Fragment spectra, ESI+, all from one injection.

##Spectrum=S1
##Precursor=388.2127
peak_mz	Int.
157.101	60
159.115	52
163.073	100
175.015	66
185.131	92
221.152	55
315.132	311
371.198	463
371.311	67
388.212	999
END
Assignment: Low-mass fragments fit 157.101 C12H13+. Observed at 58 s.

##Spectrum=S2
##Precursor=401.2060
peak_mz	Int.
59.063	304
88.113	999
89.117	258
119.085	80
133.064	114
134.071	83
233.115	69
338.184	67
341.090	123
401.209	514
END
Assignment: Low-mass fragments fit 134.071 C7H8N3+, 119.085 C9H11+, 88.113 C5H14N+. Observed at 58 s.

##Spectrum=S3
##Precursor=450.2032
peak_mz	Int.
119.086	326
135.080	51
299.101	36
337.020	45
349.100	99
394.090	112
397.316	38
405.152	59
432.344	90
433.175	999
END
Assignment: Formula candidates: C25H28N3O5+ (score 0.44, explains 44%); C22H29FN3O6+ (score 0.14, explains 47%); C20H33N3NaO5S+ (score 0.11, explains 51%). Low-mass fragments fit 119.086 C9H11+. Observed at 58 s.

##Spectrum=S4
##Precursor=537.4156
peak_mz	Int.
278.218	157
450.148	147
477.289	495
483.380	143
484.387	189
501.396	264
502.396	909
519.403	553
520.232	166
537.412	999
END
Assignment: Best ion formula, uncertain: C32H57O6+. Observed at 59 s.

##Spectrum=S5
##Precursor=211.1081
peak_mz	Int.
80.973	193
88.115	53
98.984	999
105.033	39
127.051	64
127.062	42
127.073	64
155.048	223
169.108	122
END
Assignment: C8H20O4P+; most likely C8H19O4P as [M+H]+. No structure assigned. This scan alone may not settle the call. (p = 0.74). Observed at 60 s.
Peak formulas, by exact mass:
- 98.984 = H4O4P+
- 80.973 = H2O3P+
Structure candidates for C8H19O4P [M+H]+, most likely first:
- Di-n-butyl phosphate, CCCCOP(=O)(O)OCCCC (11%)
- Octyl dihydrogen phosphate, CCCCCCCCOP(=O)(O)O (5%)
- not listed (84%)

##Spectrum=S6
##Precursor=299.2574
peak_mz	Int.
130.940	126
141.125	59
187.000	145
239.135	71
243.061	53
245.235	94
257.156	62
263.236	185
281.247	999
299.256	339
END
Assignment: C18H35O3+; most likely C18H34O3 as [M+H]+. No structure assigned. This scan alone may not settle the call. (p = 0.77). Observed at 61 s.
Peak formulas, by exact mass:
- 299.256 = precursor
- 281.247 = C18H33O2+
- 263.236 = C18H31O+
Structure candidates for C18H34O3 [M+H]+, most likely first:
- 10-Oxooctadecanoic acid, CCCCCCCCC(=O)CCCCCCCCC(=O)O (12%)
- 12-Oxooctadecanoic acid, CCCCCCC(=O)CCCCCCCCCCC(=O)O (6%)
- 4-Oxooctadecanoic acid, CCCCCCCCCCCCCCC(=O)CCC(=O)O (3%)
- not listed (79%)

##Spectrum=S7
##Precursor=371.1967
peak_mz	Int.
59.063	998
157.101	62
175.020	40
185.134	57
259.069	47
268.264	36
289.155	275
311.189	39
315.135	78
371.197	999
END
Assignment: Composition C21H27N2O4+; not identified further. Another ion of the same compound would help confirm this. Observed at 61 s.

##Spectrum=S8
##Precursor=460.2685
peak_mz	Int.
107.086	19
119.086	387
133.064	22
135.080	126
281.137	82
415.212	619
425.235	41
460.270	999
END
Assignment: Best ion formula, uncertain: C26H38NO6+. (p = 0.59). Observed at 62 s.
Peak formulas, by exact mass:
- 460.270 = precursor
- 425.235 = C26H33O5+
- 415.212 = C24H31O6+
- 281.137 = C15H21O5+
- 135.080 = C9H11O+
- 119.086 = C9H11+

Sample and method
Organism or sample type: Homo sapiens
Treatment: rest
Material: plasma
Method: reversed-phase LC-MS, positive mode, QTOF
Clinical group: scleroderma with PAH
Project: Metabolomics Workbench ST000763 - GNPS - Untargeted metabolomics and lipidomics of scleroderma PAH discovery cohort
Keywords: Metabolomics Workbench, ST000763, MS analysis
